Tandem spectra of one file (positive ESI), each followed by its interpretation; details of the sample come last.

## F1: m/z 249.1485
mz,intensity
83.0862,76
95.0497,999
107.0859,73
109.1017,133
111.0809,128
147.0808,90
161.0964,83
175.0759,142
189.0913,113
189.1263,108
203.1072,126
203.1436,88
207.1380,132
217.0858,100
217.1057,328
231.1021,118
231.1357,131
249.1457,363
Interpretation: Precursor loses C2H2O to 207.1380, C2H6O to 203.1072. Likely formula C15H20O3 ([M+H]+, ion C15H21O3+). Confidence 0.78. Elutes at 7.2 min.

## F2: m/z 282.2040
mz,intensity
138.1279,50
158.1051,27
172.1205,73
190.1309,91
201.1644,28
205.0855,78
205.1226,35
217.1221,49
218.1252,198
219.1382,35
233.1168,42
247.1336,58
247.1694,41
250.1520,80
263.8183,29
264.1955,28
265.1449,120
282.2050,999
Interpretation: Unknown. Elutes at 8.1 min.

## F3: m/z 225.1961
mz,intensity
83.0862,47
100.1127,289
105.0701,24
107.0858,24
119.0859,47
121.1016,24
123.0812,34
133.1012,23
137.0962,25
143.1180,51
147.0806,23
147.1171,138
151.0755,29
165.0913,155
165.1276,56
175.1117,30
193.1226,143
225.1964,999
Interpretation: [M+H]+ of C13H24N2O; best candidate, uncertain: Dicyclohexylurea, O=C(NC1CCCCC1)NC1CCCCC1. Confidence 0.69. Elutes at 8.1 min.
Ranked candidates for C13H24N2O [M+H]+: Dicyclohexylurea, O=C(NC1CCCCC1)NC1CCCCC1 (69%); not listed (31%)

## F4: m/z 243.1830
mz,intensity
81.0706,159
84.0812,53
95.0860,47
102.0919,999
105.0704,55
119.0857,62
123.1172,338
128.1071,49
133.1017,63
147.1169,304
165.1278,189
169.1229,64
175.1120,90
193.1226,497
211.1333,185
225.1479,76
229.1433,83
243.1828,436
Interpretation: Low-mass fragments fit 147.1169 C11H15+, 123.1172 C9H15+, 102.0919 C5H12NO+. Elutes at 8.1 min.

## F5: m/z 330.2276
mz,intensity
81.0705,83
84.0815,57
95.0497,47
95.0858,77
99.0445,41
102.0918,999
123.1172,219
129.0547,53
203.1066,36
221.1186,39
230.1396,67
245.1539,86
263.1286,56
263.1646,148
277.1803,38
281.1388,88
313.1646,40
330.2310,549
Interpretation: Low-mass fragments fit 123.1172 C9H15+, 102.0918 C5H12NO+, 81.0705 C6H9+. Tentative formulas, best first: C17H32NO5+ 0.72. Top candidate: [M+H]+ of C17H31NO5. Elutes at 7.7 min.

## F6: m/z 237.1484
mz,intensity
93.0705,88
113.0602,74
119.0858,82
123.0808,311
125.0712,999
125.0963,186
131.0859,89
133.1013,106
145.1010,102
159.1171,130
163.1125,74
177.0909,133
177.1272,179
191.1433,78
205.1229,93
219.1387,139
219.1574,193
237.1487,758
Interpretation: Precursor loses H2O to 219.1387, C2H4O2 to 177.1272. Fragments: 177.1272 C12H17O+, 125.0963 C8H13O+, 123.0808 C8H11O+. The ion is C14H21O3+. Confidence 1.00. Elutes at 7.2 min.

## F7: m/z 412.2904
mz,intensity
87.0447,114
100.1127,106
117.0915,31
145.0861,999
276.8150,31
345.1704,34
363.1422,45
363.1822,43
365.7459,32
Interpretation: Tentative formulas, best first: C19H42NO8+ 0.51. Under C19H42NO8+: fragments: 145.0861 C7H13O3+, 87.0447 C4H7O2+. Elutes at 7.4 min.

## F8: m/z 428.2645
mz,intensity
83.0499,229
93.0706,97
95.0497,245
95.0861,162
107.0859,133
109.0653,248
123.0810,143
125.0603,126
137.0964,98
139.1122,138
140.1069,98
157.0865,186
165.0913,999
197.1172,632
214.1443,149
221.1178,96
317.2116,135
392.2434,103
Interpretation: Precursor loses 2 H2O to 392.2434. Likely formula C22H37NO7 ([M+H]+, ion C22H38NO7+). Confidence 0.89. Elutes at 8.1 min.

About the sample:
MS platform: Q Exactive
Run type: pooled QC
Method: basic mobile phase
Data set: 2D-DOM I
